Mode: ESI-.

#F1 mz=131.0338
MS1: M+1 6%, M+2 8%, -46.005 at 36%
99.0076;100 C4H3O3- (loss of CH4O)
85.0283;61 C4H5O2- (loss of CH2O2)
131.0352;42 precursor
89.0133;14
85.0647;11
65.0133;11
57.0334;6 C3H5O- (loss of C2H2O3)
91.0288;6
55.0177;5 C3H3O- (loss of C2H4O3)
88.0701;4
88.0737;4
55.9673;3
67.0069;3
Which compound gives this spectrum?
Tentative composition C5H7O4-. This ion alone may not settle the call. Estimated probability 0.79. Observed at 180 s. Energy setting: 35.

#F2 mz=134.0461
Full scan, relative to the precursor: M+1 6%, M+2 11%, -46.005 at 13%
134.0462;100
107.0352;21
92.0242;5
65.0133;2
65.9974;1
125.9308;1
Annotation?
Mass differences fit HCN to 107.0352. Ranked ion formulas (unconfirmed): C4H8NO4- (score 0.55, explains 55%). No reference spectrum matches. Observed at 181 s. Energy setting: 35.

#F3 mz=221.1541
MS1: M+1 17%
221.1544;100 precursor
164.0836;1
207.1385;1 C13H19O2- (loss of CH2)
127.0754;1 C7H11O2- (loss of C7H10)
79.9383;1
121.0282;1 C7H5O2-
56.9945;1
201.2445;1
61.9979;1
82.0150;1
55.0084;1
What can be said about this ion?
Tentative composition C14H21O2-. Estimated probability 0.65. Observed at 181 s. Energy setting: 35.

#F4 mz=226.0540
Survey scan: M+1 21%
57.0334;100 C3H5O-
156.0117;98 C6H6NO2S- (loss of C4H6O)
226.0540;65 precursor
141.0007;28 C6H5O2S- (loss of C4H7NO)
61.9872;8
92.0494;8 C6H6N-
224.0090;7
63.9612;7
70.0698;3
64.9691;3
What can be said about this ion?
[M-H]- of C10H13NO3S; best candidate, uncertain: N-(3-oxobutyl)benzenesulfonamide, CC(=O)CCNS(=O)(=O)c1ccccc1. Likely class: Benzene and substituted derivatives. Estimated probability 0.54. Observed at 182 s. Energy setting: 35.
Ranked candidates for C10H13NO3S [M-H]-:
  N-(3-oxobutyl)benzenesulfonamide, CC(=O)CCNS(=O)(=O)c1ccccc1, p=54%
  CC(C=O)CNS(=O)(=O)c1ccccc1 (in silico), p=3%
  not listed, p=43%

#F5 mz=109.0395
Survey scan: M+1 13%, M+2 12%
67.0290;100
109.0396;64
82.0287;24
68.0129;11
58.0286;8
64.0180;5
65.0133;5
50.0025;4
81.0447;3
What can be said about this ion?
Mass differences fit HCN to 82.0287, C2H2O to 67.0290. Small ions: 68.0129 C3H2NO-, 67.0290 C3H3N2-. No formula scored well. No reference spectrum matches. Observed at 183 s. Energy setting: 35.

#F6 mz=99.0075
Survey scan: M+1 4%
99.0076;100 precursor
55.0177;28 C3H3O- (loss of CO2)
71.0126;17 C3H3O2- (loss of CO)
82.9527;4
76.9311;2
90.9337;2
What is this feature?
C4H3O3-; most likely C4H4O3 as [M-H]-. No structure assigned. Estimated probability 0.87. Observed at 185 s. Energy setting: 35.
Ranked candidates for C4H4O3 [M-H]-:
  Succinic anhydride, O=C1CCC(=O)O1, p=30%
  3-acetyloxiran-2-one, CC(=O)C1OC1=O, p=3%
  not listed, p=67%

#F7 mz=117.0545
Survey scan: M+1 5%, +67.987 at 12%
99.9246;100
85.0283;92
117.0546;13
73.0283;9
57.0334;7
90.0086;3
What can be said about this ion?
Tentative composition C5H9O3-. Observed at 187 s. Energy setting: 35.

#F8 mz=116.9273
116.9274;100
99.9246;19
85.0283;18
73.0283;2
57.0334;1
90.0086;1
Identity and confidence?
No formula scored well. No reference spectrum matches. The spectrum may be mixed. Observed at 187 s. Energy setting: 35.

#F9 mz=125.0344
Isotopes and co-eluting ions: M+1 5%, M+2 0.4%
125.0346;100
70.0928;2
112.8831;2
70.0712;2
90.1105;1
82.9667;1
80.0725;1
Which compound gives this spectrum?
Ion formula C5H5N2O2-; adduct and structure open. May be an in-source fragment. Observed at 188 s. Energy setting: 35.

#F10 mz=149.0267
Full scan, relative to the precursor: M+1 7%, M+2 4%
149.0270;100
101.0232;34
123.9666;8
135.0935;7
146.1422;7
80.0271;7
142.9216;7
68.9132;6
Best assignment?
Mass differences fit CH4S to 101.0232. Small ions: 101.0232 C4H5O3-. Ranked ion formulas (unconfirmed): C5H9O3S- (score 0.46, explains 39%). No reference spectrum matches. Observed at 188 s. Energy setting: 35.

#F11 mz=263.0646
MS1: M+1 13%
124.0006;100 C3H3NNaO3-
81.9898;61 CHNNaO2-
126.0551;51 C6H8NO2-
203.0432;44
190.0480;39
125.0234;30 C6H5O3-
233.0543;26
222.9149;23
109.9849;20 C2HNNaO3-
106.0651;20 C7H8N-
162.0162;20 C6H5NNaO3-
263.0655;19 precursor
97.0283;19 C5H5O2-
136.0007;18 C4H3NNaO3-
94.0286;18 C5H4NO-
82.0650;17 C5H8N-
168.0656;15 C8H10NO3- (loss of C2H2NNaO2)
220.0584;13 C9H11NNaO4- (loss of HNCO)
191.0433;13
138.0550;11 C7H8NO2-
156.9424;11
124.0756;11 C7H10NO-
Annotation?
C10H12N2NaO5-; most likely C10H14N2O5 as [M+Na-2H]-. No structure assigned. This ion alone may not settle the call. Estimated probability 0.76. Observed at 189 s. Energy setting: 35.

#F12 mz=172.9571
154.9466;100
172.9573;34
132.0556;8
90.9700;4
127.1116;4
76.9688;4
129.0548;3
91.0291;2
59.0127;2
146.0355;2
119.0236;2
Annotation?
Ranked ion formulas (unconfirmed): C5H2ClN2OS- (score 0.29, explains 42%). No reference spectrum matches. Observed at 190 s. Energy setting: 35.

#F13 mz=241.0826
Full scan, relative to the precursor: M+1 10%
241.0830;100 precursor
125.0346;65 C5H5N2O2-
151.0505;17 C7H7N2O2- (loss of C3H6O3)
223.1814;3
51.0487;2
65.9966;2
What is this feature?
C10H13N2O5-; most likely C10H14N2O5 as [M-H]-. No structure assigned. Estimated probability 0.81. Observed at 190 s. Energy setting: 35.
Ranked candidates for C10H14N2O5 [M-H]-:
  Thymidine, Cc1cn(C2CC(O)C(CO)O2)c(=O)[nH]c1=O, p=14%
  Cn1c(=O)[nH]cc(C2CC(O)C(CO)O2)c1=O, p=13%
  5-Methyl-3-deoxyuridine, Cc1cn(C2OC(CO)CC2O)c(=O)[nH]c1=O, p=3%
  not listed, p=70%

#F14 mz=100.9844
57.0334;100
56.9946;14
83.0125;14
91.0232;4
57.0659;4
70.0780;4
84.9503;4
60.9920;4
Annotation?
No formula scored well. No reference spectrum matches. The spectrum may be mixed. Observed at 191 s. Energy setting: 35.

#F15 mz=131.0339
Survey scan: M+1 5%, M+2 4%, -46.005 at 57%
99.0076;100 C4H3O3- (loss of CH4O)
85.0283;59 C4H5O2- (loss of CH2O2)
131.0353;47 precursor
85.0647;18
89.0133;14
65.0134;14
84.0659;6
55.0177;5 C3H3O- (loss of C2H4O3)
90.9438;5
51.0101;5
Identity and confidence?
Tentative composition C5H7O4-. This ion alone may not settle the call. Estimated probability 0.52. Observed at 192 s. Energy setting: 35.

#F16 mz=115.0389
71.0490;100 C4H7O- (loss of CO2)
115.0390;44 precursor
97.0283;13 C5H5O2- (loss of H2O)
97.9302;9
71.0127;7 C3H3O2- (loss of C2H4O)
69.0332;6 C4H5O- (loss of CH2O2)
73.0396;4
73.0481;4
50.9542;3
Best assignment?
Tentative composition C5H7O3-. Estimated probability 0.90. The spectrum may be mixed. Observed at 192 s. Energy setting: 35.

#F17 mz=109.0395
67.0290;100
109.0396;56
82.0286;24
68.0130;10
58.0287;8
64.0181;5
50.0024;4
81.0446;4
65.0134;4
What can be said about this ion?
Mass differences fit HCN to 82.0286, C2H2O to 67.0290. Small ions: 68.0130 C3H2NO-, 67.0290 C3H3N2-. No formula scored well. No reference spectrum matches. Observed at 194 s. Energy setting: 35.

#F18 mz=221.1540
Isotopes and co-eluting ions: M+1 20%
221.1544;100 precursor
207.1387;2 C13H19O2- (loss of CH2)
164.0836;1
127.0753;1 C7H11O2- (loss of C7H10)
71.0490;1 C4H7O-
121.0286;1 C7H5O2-
160.8168;1
What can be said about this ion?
C14H21O2-; most likely C14H22O2 as [M-H]-. No structure assigned. A better scan would help confirm this. Estimated probability 0.81. Observed at 196 s. Energy setting: 35.
Ranked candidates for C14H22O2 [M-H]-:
  2,5-Di-tert-butylhydroquinone, CC(C)(C)c1cc(O)c(C(C)(C)C)cc1O, p=35%
  2,6-Di-tert-butylhydroquinone, CC(C)(C)c1cc(O)cc(C(C)(C)C)c1O, p=4%
  not listed, p=61%

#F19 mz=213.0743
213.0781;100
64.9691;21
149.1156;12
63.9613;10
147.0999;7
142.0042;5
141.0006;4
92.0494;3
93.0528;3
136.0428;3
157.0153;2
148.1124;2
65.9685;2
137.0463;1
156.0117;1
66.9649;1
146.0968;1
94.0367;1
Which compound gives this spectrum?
No formula scored well. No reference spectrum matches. The spectrum may be mixed. Observed at 196 s. Energy setting: 35.

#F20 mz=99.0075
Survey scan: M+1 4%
99.0076;100 precursor
55.0178;23 C3H3O- (loss of CO2)
71.0126;12 C3H3O2- (loss of CO)
82.9528;7
57.0333;2
65.0851;2
What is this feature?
C4H3O3-; most likely C4H4O3 as [M-H]-. No structure assigned. Estimated probability 0.87. Observed at 197 s. Energy setting: 35.
Ranked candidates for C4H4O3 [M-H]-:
  Succinic anhydride, O=C1CCC(=O)O1, p=30%
  3-acetyloxiran-2-one, CC(=O)C1OC1=O, p=3%
  not listed, p=67%

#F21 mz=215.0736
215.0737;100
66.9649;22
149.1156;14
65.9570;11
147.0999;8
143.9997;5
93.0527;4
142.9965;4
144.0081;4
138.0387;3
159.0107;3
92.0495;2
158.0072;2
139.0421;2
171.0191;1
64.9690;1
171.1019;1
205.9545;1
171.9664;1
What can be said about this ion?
Mass differences fit C4H8 to 159.0107. No formula scored well. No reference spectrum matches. Observed at 197 s. Energy setting: 35.

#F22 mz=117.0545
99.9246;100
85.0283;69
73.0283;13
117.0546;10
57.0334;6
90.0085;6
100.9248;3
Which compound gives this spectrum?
Tentative composition C5H9O3-. The spectrum may be mixed. Observed at 198 s. Energy setting: 35.

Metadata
MS platform: Q Exactive
Method: HILIC negative mode DDA
Run type: standard
Material: standard mix of compounds in water
Run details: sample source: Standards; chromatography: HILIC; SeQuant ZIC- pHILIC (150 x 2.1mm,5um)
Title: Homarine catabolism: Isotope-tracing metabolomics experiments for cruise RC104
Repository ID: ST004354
